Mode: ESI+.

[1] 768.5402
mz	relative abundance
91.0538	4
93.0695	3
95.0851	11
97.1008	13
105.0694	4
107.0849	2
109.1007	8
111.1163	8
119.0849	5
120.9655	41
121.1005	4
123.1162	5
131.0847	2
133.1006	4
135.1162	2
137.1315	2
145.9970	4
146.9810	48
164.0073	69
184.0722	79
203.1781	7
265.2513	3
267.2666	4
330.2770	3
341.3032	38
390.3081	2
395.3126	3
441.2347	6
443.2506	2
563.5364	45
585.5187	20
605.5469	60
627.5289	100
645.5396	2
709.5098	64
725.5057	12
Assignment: Low-mass fragments fit 109.1007 C8H13+, 97.1008 C7H13+, 95.0851 C7H11+. Formula: undetermined. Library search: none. It comes off at 57.3 min.

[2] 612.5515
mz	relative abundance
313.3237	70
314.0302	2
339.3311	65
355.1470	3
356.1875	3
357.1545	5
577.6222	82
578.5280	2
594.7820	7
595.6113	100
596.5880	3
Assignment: Tentative composition C37H74NO5+. A better scan would help confirm this. Much of the strong signal is not assigned to this ion. It comes off at 58.6 min.

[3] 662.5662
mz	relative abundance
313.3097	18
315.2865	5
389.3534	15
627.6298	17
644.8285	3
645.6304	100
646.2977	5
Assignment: Composition C41H76NO5+; not identified further. A better scan would help confirm this. Much of the strong signal is not assigned to this ion. It comes off at 58.2 min.

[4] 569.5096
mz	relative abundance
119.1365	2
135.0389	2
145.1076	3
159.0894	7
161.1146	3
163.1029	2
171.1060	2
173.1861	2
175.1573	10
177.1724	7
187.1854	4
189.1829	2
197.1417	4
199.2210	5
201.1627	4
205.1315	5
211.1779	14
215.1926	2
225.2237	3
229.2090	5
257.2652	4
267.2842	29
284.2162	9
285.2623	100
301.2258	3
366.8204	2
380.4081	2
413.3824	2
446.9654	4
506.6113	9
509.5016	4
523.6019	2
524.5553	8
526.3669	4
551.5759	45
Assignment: Tentative composition C35H69O5+. A better scan would help confirm this. Much of the strong signal is not assigned to this ion. It comes off at 58.5 min.

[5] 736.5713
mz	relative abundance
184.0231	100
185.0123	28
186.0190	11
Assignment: Tentative formulas, best first: C40H84NO6P2+ (score 0.17, explains 94%). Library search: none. It comes off at 57.3 min.

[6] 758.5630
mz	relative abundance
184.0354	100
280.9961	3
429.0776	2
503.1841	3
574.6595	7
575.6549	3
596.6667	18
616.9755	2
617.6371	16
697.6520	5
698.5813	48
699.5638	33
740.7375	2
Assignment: Tentative formulas, best first: C42H81NO8P+ (score 0.46, explains 48%). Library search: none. It comes off at 57.4 min.

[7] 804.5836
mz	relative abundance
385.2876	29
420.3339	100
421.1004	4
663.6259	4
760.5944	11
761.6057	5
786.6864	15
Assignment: Mass differences fit CO2 to 760.5944. Composition C47H83NO7P+; not identified further. Likely class: Glycerophospholipids. A better scan would help confirm this. Estimated probability 0.97. It comes off at 58.5 min.

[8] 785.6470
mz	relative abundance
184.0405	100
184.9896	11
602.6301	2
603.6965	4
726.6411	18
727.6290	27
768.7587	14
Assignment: Tentative composition C45H90N2O6P+. A better scan would help confirm this. It comes off at 58.0 min.

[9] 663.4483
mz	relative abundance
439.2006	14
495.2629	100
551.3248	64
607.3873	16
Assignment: Mass differences fit C4H8 to 607.3873. Likely Tris(2,4-di-tert-butylphenyl)phosphate, CC(C)(C)c1ccc(OP(=O)(Oc2ccc(C(C)(C)C)cc2C(C)(C)C)Oc2ccc(C(C)(C)C)cc2C(C)(C)C)c(C(C)(C)C)c1 (C42H63O4P, [M+H]+). Likely class: Organic phosphoric acids and derivatives. Estimated probability 0.80. It comes off at 57.5 min.
Ranked candidates for C42H63O4P [M+H]+: Tris(2,4-di-tert-butylphenyl)phosphate, CC(C)(C)c1ccc(OP(=O)(Oc2ccc(C(C)(C)C)cc2C(C)(C)C)Oc2ccc(C(C)(C)C)cc2C(C)(C)C)c(C(C)(C)C)c1, p=0.80 | tris(3,5-ditert-butylphenyl) phosphate, CC(C)(C)c1cc(OP(=O)(Oc2cc(C(C)(C)C)cc(C(C)(C)C)c2)Oc2cc(C(C)(C)C)cc(C(C)(C)C)c2)cc(C(C)(C)C)c1, p=0.04 | none of these, p=0.16

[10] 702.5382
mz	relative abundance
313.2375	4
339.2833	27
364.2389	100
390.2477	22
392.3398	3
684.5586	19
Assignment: Tentative composition C39H77NO7P+. A better scan would help confirm this. Estimated probability 0.78. It comes off at 57.8 min.

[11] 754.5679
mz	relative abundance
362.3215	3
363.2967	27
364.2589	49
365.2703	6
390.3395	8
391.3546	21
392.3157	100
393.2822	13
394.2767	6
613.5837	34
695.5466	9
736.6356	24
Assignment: Composition C43H81NO7P+; not identified further. A better scan would help confirm this. It comes off at 58.3 min.

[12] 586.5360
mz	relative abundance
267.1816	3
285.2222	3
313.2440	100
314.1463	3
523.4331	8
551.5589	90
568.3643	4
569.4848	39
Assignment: Tentative composition C35H72NO5+. A better scan would help confirm this. Much of the strong signal is not assigned to this ion. It comes off at 58.3 min.

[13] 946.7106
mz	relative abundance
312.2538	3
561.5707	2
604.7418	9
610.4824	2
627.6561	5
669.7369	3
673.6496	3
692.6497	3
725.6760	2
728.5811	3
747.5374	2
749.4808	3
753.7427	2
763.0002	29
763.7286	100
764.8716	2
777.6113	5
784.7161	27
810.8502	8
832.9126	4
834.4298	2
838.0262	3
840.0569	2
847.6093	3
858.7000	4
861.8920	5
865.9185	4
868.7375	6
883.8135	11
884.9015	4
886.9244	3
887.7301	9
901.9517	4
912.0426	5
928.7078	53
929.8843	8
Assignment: Tentative composition C52H100NO13+. It comes off at 57.9 min.

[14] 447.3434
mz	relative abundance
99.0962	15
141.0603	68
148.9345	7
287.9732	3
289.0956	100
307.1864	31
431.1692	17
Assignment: Tentative composition C28H47O4+. A better scan would help confirm this. Much of the strong signal is not assigned to this ion. It comes off at 58.3 min.

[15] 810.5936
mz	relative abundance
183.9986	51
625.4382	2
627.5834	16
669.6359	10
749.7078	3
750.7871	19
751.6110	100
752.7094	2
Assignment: Tentative composition C46H85NO8P+. A better scan would help confirm this. It comes off at 57.7 min.

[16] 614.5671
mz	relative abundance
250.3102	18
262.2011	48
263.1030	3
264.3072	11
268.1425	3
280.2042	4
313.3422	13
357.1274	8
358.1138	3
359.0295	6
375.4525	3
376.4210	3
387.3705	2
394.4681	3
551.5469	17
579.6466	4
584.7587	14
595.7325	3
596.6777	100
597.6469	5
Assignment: Tentative composition C37H76NO5+. A better scan would help confirm this. Much of the strong signal is not assigned to this ion. It comes off at 58.4 min.

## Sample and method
Sample origin: Mus musculus
Instrument: LTQ Orbitrap Velos Pro
Preparation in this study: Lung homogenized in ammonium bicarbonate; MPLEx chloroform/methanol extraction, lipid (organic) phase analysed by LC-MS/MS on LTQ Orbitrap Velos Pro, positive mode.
Run details: time: 7 days; method: lipidomics LC-MS/MS positive mode, LTQ Orbitrap Velos Pro; material: lung
Dataset: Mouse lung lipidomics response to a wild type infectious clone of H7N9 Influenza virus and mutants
